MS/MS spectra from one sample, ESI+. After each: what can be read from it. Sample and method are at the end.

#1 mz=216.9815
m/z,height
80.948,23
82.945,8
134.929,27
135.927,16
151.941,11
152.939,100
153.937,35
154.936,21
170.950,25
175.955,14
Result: Reads as inorganic or metal-containing ion. Estimated probability 0.65. Elutes at 0.3 min.

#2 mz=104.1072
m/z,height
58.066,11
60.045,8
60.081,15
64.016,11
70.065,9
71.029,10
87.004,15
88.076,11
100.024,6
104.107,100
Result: Ion formula C5H14NO+; adduct and structure open. Elutes at 0.3 min.

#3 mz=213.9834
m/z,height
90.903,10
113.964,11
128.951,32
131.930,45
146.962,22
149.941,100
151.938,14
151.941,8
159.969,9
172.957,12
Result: Reads as inorganic or metal-containing ion. Estimated probability 0.80. Elutes at 0.3 min.

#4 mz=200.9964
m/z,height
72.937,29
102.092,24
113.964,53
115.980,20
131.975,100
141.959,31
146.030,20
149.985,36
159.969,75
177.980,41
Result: Reads as inorganic or metal-containing ion. Estimated probability 0.80. Elutes at 0.3 min.

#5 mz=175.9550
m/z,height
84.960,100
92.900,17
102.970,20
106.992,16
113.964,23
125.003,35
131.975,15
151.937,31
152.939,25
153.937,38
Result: Reads as inorganic or metal-containing ion. Estimated probability 0.65. Elutes at 0.3 min.

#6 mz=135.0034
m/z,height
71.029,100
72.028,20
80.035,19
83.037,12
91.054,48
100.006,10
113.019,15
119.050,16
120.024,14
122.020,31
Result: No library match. No confident formula. Elutes at 0.4 min.

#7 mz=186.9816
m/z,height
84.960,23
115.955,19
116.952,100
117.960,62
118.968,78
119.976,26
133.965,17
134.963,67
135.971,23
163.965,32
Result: Reads as inorganic or metal-containing ion. Estimated probability 0.80. Elutes at 0.4 min.

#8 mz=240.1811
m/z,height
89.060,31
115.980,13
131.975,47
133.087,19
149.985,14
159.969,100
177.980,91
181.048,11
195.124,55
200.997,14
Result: Tentative composition C10H26NO5+. This spectrum alone may not be enough to confirm it. Much of the strong signal is not assigned to this ion. Elutes at 0.6 min.

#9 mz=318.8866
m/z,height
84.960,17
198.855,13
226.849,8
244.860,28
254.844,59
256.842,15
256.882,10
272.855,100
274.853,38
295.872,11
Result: Reads as inorganic or metal-containing ion. Estimated probability 0.80. Elutes at 0.8 min.

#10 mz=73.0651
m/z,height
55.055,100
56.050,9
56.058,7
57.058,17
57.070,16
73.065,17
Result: Tentative composition C4H9O+. This spectrum alone may not be enough to confirm it. Estimated probability 0.83. Elutes at 0.8 min.
Possible structures for C4H8O [M+H]+ (probability): 0.22 Butanone, CCC(C)=O | 0.09 2-methylpropanal, CC(C)C=O | 0.05 Tetrahydrofuran, C1CCOC1 | 0.04 3-Buten-1-ol, C=CCCO | 0.60 not listed
Assigned peaks: 55.055 C4H7+ | 73.065 C4H9O+ (precursor)

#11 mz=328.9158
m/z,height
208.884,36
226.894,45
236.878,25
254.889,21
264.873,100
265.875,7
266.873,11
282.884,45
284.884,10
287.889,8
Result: Reads as inorganic or metal-containing ion. Estimated probability 0.80. Elutes at 0.9 min.

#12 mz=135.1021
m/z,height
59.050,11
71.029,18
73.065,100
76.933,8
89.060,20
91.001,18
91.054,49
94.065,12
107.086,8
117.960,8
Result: Tentative composition C6H15O3+. This spectrum alone may not be enough to confirm it. Estimated probability 0.82. Elutes at 0.9 min.
Possible structures for C6H14O3 [M+H]+ (probability): 0.25 2-(2-Ethoxyethoxy)ethanol, CCOCCOCCO | 0.04 Diglyme, COCCOCCOC | 0.71 not listed
Assigned peaks: 59.050 C3H7O+ | 73.065 C4H9O+ | 89.060 C4H9O2+

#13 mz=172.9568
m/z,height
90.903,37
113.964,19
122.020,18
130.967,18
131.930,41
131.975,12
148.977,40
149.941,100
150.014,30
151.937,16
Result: Reads as inorganic or metal-containing ion. Estimated probability 0.80. Elutes at 0.9 min.

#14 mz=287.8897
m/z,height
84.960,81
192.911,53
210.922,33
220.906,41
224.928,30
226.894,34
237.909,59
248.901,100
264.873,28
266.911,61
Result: Reads as inorganic or metal-containing ion. Estimated probability 0.80. Elutes at 0.9 min.

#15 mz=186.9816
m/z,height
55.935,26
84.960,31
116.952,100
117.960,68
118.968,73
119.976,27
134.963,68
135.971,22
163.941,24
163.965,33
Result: Reads as inorganic or metal-containing ion. Estimated probability 0.80. Elutes at 1.0 min.

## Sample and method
Acquired on: Q-Exactive
Run type: blank
Dataset: ApoEKO IHC mousegut
